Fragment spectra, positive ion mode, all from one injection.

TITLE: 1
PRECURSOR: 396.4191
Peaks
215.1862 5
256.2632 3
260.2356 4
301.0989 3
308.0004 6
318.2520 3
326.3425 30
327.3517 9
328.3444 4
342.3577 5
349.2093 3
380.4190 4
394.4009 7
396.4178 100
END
C26H54NO+; most likely C26H53NO as [M+H]+. No structure assigned. RT 641 s.

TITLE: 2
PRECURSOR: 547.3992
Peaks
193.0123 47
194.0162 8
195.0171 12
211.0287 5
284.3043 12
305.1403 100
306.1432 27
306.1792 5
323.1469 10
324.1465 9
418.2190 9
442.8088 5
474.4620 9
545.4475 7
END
C33H55O6+; most likely C33H54O6 as [M+H]+. No structure assigned. RT 649 s.

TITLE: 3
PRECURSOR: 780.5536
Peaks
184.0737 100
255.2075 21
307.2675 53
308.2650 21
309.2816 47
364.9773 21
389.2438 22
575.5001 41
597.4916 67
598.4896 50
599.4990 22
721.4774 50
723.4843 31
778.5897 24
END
Likely the lipid PC 36:5 (C44H78NO8P, [M+H]+). RT 720 s.

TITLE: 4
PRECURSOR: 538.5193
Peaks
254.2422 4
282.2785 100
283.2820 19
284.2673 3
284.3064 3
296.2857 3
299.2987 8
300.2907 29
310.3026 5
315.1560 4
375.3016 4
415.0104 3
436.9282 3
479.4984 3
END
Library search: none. Ranked ion formulas (unconfirmed): C34H68NO3+ 0.51. If right, neutral C34H67NO3, [M+H]+. If C34H68NO3+: main product ions: 300.2907 C18H38NO2+, 282.2785 C18H36NO+. RT 715 s.

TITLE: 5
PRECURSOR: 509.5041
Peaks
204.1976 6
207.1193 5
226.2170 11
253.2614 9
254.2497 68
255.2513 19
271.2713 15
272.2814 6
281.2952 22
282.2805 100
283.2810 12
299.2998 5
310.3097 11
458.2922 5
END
Composition C32H65N2O2+; not identified further. A better scan would help confirm this. RT 636 s.

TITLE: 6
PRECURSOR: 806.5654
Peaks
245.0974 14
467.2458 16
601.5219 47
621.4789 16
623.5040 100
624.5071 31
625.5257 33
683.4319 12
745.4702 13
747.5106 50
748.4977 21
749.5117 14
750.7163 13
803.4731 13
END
Tentatively the lipid PC O-36:4;O (C44H82NO8P, [M+Na]+). RT 720 s.

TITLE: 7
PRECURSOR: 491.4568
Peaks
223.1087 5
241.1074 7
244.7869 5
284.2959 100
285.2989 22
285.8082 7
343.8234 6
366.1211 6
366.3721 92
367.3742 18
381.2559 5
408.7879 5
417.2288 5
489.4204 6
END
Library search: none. Ranked ion formulas (unconfirmed): C31H59N2O2+ 0.46. RT 636 s.

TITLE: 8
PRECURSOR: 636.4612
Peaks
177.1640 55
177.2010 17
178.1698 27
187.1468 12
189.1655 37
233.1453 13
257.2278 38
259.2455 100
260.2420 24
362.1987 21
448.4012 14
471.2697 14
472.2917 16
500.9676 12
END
Tentative composition C40H62NO5+. Some main peaks are unassigned, so the spectrum may be mixed. RT 671 s.

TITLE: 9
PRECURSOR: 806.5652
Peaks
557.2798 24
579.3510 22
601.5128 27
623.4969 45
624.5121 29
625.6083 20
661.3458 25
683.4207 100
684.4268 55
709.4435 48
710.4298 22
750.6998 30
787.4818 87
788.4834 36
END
Tentative composition C44H82NNaO8P+. Some main peaks are unassigned, so the spectrum may be mixed. RT 706 s.

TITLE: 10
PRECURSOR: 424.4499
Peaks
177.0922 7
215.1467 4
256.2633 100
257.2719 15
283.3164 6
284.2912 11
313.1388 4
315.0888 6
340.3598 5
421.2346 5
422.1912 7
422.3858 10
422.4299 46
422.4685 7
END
C28H58NO+; most likely C28H57NO as [M+H]+. No structure assigned. RT 644 s.
Fragment ions: 256.2633 C16H34NO+ (C12H24 lost)
Candidates for C28H57NO [M+H]+, with the chance of each: N-dodecylhexadecanamide, CCCCCCCCCCCCCCCC(=O)NCCCCCCCCCCCC 20%; none of these 80%

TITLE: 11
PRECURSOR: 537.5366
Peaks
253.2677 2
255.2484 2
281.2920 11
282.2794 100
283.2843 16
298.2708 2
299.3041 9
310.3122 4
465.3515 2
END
Tentatively N-[2-(hexadecanoylamino)ethyl]hexadecanamide, CCCCCCCCCCCCCCCC(=O)NCCNC(=O)CCCCCCCCCCCCCCC or a related isomer (C34H68N2O2, [M+H]+). A better scan would help confirm this. RT 682 s.
Fragment ions: 299.3041 C18H39N2O+; 282.2794 C18H36NO+
Candidates for C34H68N2O2 [M+H]+, with the chance of each: N-[2-(hexadecanoylamino)ethyl]hexadecanamide, CCCCCCCCCCCCCCCC(=O)NCCNC(=O)CCCCCCCCCCCCCCC 56%; none of these 44%

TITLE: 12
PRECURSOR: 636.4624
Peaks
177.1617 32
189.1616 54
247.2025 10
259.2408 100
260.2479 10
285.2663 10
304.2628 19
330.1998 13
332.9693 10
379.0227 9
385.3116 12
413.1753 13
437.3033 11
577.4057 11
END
Tentative composition C40H62NO5+. RT 670 s.

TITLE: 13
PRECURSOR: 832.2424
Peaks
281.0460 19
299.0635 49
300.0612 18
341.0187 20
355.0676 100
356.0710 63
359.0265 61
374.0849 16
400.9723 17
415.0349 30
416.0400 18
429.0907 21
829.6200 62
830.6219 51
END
Reads as siloxane background ion. A better scan would help confirm this. RT 686 s.

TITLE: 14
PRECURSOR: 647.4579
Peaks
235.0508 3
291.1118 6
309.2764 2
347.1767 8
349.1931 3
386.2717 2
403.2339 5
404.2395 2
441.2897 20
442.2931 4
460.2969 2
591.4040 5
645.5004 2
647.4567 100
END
Tentatively Irgafos 168, CC(C)(C)c1ccc(OP(Oc2ccc(C(C)(C)C)cc2C(C)(C)C)Oc2ccc(C(C)(C)C)cc2C(C)(C)C)c(C(C)(C)C)c1 or a related isomer (C42H63O3P, [M+H]+). A better scan would help confirm this. RT 655 s.
Fragment ions: 647.4567 C42H64O3P+ (precursor); 347.1767 C20H28O3P+; 235.0508 C12H12O3P+
Candidates for C42H63O3P [M+H]+, with the chance of each: Irgafos 168, CC(C)(C)c1ccc(OP(Oc2ccc(C(C)(C)C)cc2C(C)(C)C)Oc2ccc(C(C)(C)C)cc2C(C)(C)C)c(C(C)(C)C)c1 35%; tris(2,6-ditert-butylphenyl) phosphite, CC(C)(C)c1cccc(C(C)(C)C)c1OP(Oc1c(C(C)(C)C)cccc1C(C)(C)C)Oc1c(C(C)(C)C)cccc1C(C)(C)C 3%; none of these 62%

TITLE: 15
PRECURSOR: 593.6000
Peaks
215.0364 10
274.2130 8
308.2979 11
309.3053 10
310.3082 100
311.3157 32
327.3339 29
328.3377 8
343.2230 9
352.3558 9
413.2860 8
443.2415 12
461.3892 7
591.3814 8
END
Tentative composition C38H77N2O2+. A better scan would help confirm this. RT 692 s.

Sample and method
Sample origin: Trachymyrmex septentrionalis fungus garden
Acquired on: maXis
Study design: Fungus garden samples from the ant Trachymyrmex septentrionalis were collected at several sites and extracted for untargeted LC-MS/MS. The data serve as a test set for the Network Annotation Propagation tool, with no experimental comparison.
Material: fungus garden
Extract: dichloromethane/methanol
Method: C18 reversed phase, ESI, maXis Q-TOF
Title: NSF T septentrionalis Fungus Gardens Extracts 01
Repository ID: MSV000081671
